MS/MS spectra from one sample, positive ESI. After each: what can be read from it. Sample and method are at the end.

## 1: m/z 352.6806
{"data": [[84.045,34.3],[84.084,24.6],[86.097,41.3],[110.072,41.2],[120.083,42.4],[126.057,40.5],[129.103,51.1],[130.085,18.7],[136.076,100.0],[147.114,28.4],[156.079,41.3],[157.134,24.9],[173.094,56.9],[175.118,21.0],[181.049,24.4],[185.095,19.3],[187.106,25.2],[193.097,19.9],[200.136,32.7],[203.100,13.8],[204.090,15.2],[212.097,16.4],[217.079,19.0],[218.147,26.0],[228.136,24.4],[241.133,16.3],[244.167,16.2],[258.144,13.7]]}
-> By mass alone: 86.097 C5H12N+. Often a marker: 86.097 (leucine or isoleucine immonium); isomers are possible. Observed at 2.7 min.

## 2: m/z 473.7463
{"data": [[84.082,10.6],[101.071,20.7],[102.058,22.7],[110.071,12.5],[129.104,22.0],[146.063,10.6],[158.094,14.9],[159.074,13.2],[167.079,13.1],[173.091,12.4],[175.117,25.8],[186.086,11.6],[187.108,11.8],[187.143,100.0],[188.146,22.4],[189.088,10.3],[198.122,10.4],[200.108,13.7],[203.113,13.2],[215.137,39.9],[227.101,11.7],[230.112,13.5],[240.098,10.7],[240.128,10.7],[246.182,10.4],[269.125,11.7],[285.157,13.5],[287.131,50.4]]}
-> By mass alone: 110.071 C5H8N3+, 101.071 C4H9N2O+. Observed at 2.5 min.

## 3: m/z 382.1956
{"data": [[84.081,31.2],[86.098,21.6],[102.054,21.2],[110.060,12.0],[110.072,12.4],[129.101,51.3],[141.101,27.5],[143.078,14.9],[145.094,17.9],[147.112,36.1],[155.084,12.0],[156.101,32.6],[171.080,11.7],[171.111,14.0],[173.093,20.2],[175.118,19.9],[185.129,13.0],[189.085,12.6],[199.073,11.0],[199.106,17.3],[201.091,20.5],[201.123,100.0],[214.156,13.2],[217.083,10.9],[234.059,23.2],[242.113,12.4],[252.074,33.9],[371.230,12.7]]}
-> By mass alone: 147.112 C6H15N2O2+, 102.054 C4H8NO2+, 84.081 C5H10N+. Often a marker: 84.081 (lysine or pipecolate immonium); isomers are possible. Observed at 2.5 min.

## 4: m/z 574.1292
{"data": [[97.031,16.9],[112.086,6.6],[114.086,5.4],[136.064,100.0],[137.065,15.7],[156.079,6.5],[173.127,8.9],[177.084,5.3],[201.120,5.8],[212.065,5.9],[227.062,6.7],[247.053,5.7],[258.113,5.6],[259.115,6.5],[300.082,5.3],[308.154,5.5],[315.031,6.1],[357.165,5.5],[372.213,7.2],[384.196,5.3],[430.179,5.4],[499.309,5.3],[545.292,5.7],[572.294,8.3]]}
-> Tentative composition C19H25N7O12P+. Estimated probability 0.79. Observed at 2.3 min.
Peak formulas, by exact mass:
156.079: C4H15NO3P+
112.086: C5H10N3+
Ranked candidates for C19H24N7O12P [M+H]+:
Nc1ncnc2c1ncn2C1OC(CO)C(OP(=O)(O)OCC2OC(n3ccc(=O)[nH]c3=O)C(O)C2O)C1O 25%
Uridylyladenosine, Nc1ncnc2c1ncn2C1OC(COP(=O)(O)OC2C(CO)OC(n3ccc(=O)[nH]c3=O)C2O)C(O)C1O 16%
Nc1ncnc2c1ncn2C1OC(COP(=O)(O)OC2C(O)C(CO)OC2n2ccc(O)nc2=O)C(O)C1O 7%
Nc1ncnc2c1ncn2C1OC(CC2(n3ccc(=O)[nH]c3=O)OC(COP(=O)(O)O)C(O)C2O)C(O)C1O 4%
Nc1ncnc2c1ncn2C1OC(CC(OP(=O)(O)O)C2OC(n3ccc(=O)[nH]c3=O)C(O)C2O)C(O)C1O 4%
none of these 44%

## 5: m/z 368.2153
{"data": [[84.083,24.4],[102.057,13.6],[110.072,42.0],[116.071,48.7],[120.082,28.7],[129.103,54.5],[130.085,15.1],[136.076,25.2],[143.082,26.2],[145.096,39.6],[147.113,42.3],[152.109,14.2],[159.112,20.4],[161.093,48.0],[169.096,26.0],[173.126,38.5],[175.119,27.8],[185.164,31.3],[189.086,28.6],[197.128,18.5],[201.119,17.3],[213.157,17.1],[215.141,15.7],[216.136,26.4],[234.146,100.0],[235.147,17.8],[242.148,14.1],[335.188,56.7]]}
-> By mass alone: 147.113 C6H15N2O2+, 136.076 C8H10NO+, 116.071 C5H10NO2+. Often a marker: 136.076 (tyrosine immonium); isomers are possible. Observed at 2.7 min.

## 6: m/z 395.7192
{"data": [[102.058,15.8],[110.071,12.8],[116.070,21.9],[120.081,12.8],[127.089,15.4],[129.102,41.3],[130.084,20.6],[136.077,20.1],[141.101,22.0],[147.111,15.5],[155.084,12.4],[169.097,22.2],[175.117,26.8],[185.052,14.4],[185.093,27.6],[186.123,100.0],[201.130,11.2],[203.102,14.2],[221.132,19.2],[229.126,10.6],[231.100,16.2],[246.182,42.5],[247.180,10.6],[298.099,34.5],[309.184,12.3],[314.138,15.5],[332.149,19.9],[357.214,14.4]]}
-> By mass alone: 110.071 C5H8N3+. Observed at 2.6 min.

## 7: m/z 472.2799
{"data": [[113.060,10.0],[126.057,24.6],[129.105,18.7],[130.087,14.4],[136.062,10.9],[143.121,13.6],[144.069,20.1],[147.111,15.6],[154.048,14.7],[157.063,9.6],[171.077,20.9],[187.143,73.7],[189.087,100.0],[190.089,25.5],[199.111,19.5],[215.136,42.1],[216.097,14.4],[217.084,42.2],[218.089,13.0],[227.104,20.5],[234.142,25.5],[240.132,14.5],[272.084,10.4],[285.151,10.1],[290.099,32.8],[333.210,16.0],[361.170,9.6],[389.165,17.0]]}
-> By mass alone: 130.087 C6H12NO2+. Observed at 2.5 min.

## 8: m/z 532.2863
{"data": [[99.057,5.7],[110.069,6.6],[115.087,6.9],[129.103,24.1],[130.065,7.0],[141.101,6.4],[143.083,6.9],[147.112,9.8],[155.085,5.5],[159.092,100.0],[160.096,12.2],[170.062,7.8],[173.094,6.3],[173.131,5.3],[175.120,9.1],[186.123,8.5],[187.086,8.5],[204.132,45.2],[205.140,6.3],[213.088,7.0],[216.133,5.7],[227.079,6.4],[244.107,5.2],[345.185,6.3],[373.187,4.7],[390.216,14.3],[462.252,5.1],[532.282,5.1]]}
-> [M+H]+ of C25H37N7O6; a weak lead is CC(N)C(=O)NC(C)C(=O)NC(Cc1c[nH]c2ccccc12)C(=O)NCC(=O)NC(CCCCN)C(=O)O or something close to it. Class: Polypeptides. Estimated probability 0.66. Observed at 2.7 min.
Peak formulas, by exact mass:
532.282: precursor
373.187: C19H25N4O4+
244.107: C13H14N3O2+
205.140: C6H17N6O2+
187.086: C11H11N2O+
186.123: C8H16N3O2+
159.092: C10H11N2+
155.085: C12H11+
147.112: C6H15N2O2+
130.065: C9H8N+
115.087: C5H11N2O+
Ranked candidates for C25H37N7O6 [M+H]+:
CC(N)C(=O)NC(C)C(=O)NC(Cc1c[nH]c2ccccc12)C(=O)NCC(=O)NC(CCCCN)C(=O)O 66%
none of these 34%

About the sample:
Sample origin: Mus musculus
Instrument: maXis
Method: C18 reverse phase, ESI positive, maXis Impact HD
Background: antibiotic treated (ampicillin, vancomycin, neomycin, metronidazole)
Extract: methanol-water (7:3)
Health: healthy
Treatment: gavage of Glycocholic acid
Material: caecum
Title: Antibiotic Mice All Tissue
Keywords: Antibiotics, Bile Acids, Mice tissue
